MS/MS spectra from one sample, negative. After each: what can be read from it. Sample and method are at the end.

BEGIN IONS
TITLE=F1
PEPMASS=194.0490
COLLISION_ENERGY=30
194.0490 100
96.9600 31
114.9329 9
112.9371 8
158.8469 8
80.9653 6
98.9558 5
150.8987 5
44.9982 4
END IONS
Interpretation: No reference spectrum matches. No confident formula. Retention 1.3 min.

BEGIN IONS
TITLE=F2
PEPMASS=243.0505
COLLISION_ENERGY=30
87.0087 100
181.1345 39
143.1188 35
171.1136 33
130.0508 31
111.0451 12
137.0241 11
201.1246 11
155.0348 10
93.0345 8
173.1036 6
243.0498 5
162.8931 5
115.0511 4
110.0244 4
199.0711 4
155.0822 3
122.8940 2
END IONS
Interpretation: C10H11O7-; most likely C10H12O7 as [M-H]-. No structure assigned. The spectrum may be mixed. Retention 1.4 min.

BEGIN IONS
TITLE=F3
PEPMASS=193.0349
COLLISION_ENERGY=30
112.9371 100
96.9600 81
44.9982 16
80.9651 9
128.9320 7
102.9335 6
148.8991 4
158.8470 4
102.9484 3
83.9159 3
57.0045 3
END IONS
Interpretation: Ion formula probably C6H9O7-. Some main peaks are unassigned, so the spectrum may be mixed. The spectrum may be mixed. Retention 1.3 min.

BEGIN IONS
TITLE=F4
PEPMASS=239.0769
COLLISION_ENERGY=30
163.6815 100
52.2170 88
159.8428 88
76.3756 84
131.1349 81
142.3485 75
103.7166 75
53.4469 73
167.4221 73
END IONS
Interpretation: Ion formula C8H15O8-; adduct and structure open. This scan alone may not settle the call. Some main peaks are unassigned, so the spectrum may be mixed. Retention 1.3 min.

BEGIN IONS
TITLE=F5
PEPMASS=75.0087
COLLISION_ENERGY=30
75.0086 100 C2H3O3- precursor
47.0138 1 CH3O2- (CO lost)
72.9931 1
END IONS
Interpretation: C2H3O3-; most likely C2H4O3 as [M-H]-. No structure assigned. This scan alone may not settle the call. (p = 0.83). Retention 1.3 min.
Candidates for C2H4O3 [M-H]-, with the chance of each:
- 0.43 Glycolic acid, O=C(O)CO
- 0.07 oxirane-2,3-diol, OC1OC1O
- 0.07 Peracetic acid, CC(=O)OO
- 0.43 other

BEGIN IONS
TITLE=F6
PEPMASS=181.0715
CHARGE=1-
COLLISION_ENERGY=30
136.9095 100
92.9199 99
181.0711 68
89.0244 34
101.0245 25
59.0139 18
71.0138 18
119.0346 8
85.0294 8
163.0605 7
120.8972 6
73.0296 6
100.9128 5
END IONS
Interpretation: Ion formula C6H13O6-; adduct and structure open. Some main peaks are unassigned, so the spectrum may be mixed. The spectrum may be mixed. Retention 1.4 min.

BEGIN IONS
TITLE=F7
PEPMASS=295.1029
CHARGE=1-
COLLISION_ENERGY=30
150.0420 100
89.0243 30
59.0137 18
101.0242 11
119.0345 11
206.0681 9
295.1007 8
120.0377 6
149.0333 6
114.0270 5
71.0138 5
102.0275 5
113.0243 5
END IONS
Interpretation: Ion formula C11H19O9-; adduct and structure open. This scan alone may not settle the call. Some main peaks are unassigned, so the spectrum may be mixed. Retention 1.4 min.

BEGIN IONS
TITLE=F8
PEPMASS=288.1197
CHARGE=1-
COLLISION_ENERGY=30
253.0824 100 C11H13N2O5- (H2O + NH3 lost)
270.1090 15 C11H16N3O5- (H2O lost)
209.0928 6 C10H13N2O3- (CH5NO3 lost)
116.0715 4
206.0818 3
155.0822 3
83.0249 2
END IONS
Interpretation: Tentatively Asp-Gly-Val, CC(C)C(NC(=O)CNC(=O)C(N)CC(=O)O)C(=O)O or a related isomer (C11H19N3O6, [M-H]-). (p = 0.68). Retention 1.4 min.
Candidates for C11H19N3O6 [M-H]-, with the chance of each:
- 0.68 Asp-Gly-Val, CC(C)C(NC(=O)CNC(=O)C(N)CC(=O)O)C(=O)O
- 0.32 other

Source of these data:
Source: Mus musculus
MS platform: Thermo Orbitrap Exploris 120
Time: 8 weeks
Material: ileal contents
Treatment: sodium fluoride (gavage)
Strain: C57BL/6J
Dose: 24 mg/kg
Extract: 80% methanol-water
Project: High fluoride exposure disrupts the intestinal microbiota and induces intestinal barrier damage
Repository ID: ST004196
